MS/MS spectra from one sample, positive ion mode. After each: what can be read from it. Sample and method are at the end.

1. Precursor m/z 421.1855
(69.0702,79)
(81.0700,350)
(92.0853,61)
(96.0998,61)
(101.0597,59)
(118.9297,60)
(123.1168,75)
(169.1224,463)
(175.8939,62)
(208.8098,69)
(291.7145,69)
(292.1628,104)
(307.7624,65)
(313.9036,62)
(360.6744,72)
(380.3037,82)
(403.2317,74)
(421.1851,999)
Best ion formula, uncertain: C22H29O8+. Eluted at 229 s.

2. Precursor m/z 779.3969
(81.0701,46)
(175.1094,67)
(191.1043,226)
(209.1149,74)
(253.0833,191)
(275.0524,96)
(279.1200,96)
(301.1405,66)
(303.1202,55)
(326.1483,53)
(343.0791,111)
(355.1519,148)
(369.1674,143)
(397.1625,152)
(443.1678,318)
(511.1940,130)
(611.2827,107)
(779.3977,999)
Best ion formula, uncertain: C42H60NaO12+. This scan alone may not settle the call. Estimated probability 0.81. Eluted at 334 s.
Assigned peaks: 779.3977 precursor; 443.1678 C22H28NaO8+; 397.1625 C21H26NaO6+; 369.1674 C20H26NaO5+; 355.1519 C19H24NaO5+; 343.0791 C16H16NaO7+; 326.1483 C18H23NaO4+•; 303.1202 C15H20NaO5+; 301.1405 C16H22NaO4+; 279.1200 C13H20NaO5+; 275.0524 C12H12NaO6+; 253.0833 C14H14NaO3+; 209.1149 C10H18NaO3+; 191.1043 C10H16NaO2+; 175.1094 C10H16NaO+; 81.0701 C6H9+

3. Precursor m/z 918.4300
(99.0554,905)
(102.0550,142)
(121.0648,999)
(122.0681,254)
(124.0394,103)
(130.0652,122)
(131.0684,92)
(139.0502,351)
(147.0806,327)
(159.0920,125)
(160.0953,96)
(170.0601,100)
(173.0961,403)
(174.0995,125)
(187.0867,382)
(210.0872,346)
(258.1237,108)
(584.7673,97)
By mass alone: 159.0920 C10H11N2+, 139.0502 C6H7N2O2+, 130.0652 C9H8N+, 124.0394 C6H6NO2+, 121.0648 C8H9O+, 102.0550 C4H8NO2+, 99.0554 C4H7N2O+. No formula scored well. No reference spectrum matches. Eluted at 246 s.

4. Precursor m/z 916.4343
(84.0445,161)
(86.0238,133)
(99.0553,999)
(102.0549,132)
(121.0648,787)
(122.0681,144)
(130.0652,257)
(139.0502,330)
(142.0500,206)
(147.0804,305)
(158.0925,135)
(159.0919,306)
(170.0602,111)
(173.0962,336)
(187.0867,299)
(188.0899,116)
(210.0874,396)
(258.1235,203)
By mass alone: 159.0919 C10H11N2+, 142.0500 C6H8NO3+, 139.0502 C6H7N2O2+, 130.0652 C9H8N+, 121.0648 C8H9O+, 102.0549 C4H8NO2+, 99.0553 C4H7N2O+, 86.0238 C3H4NO2+, 84.0445 C4H6NO+. No formula scored well. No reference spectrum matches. Eluted at 249 s.

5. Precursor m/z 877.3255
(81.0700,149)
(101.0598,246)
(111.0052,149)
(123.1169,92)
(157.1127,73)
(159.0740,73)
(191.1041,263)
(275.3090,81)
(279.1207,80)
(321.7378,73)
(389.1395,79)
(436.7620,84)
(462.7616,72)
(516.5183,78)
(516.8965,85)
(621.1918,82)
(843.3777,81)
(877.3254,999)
By mass alone: 123.1169 C9H15+, 101.0598 C5H9O2+, 81.0700 C6H9+. No formula scored well. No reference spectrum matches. Eluted at 296 s.

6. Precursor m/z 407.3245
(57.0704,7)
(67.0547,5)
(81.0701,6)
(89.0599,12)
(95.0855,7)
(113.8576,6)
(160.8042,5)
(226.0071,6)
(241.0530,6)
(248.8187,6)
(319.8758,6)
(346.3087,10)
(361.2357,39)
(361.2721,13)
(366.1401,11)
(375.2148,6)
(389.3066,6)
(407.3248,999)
By mass alone: 95.0855 C7H11+, 89.0599 C4H9O2+, 81.0701 C6H9+, 67.0547 C5H7+, 57.0704 C4H9+. No formula scored well. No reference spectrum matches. Eluted at 326 s.

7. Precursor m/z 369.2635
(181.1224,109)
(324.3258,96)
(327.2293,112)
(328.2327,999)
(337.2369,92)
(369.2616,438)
Best ion formula, uncertain: C21H37O5+. This ion alone may not settle the call. Much of the strong signal is not assigned to this ion. Eluted at 329 s.

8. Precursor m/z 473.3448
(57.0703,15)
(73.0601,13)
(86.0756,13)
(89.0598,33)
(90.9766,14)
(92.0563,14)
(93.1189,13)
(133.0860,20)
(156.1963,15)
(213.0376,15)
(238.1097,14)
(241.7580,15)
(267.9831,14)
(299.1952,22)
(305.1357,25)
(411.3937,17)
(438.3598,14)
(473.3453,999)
Ion formula C24H50NaO7+; adduct and structure open. This ion alone may not settle the call. Eluted at 330 s.

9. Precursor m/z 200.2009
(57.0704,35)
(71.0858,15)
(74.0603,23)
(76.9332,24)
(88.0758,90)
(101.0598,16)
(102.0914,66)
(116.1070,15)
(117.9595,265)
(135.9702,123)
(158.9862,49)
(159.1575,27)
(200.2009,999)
C12H26NO+; most likely C12H25NO as [M+H]+. No structure assigned. Eluted at 305 s.

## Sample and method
Source: Methylobacter tundripaludum
Instrument: Q-Exactive
Preparation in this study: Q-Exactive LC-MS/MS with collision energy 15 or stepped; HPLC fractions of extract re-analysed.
Run details: method: stepped collision energy
Project: Methylobacter Natural Product Discovery
